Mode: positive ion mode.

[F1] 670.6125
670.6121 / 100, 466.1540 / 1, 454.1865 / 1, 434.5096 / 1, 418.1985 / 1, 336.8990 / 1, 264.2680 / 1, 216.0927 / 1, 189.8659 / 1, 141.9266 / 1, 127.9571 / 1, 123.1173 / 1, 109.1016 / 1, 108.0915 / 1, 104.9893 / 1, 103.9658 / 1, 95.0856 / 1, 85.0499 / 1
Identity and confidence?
Composition C42H81NNaO3+; not identified further. Another ion of the same compound would help confirm this. Eluted at 7.3 min.

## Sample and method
Source: Mus musculus
MS platform: Q Exactive
Study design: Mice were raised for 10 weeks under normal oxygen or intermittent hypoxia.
Material: aorta
Title: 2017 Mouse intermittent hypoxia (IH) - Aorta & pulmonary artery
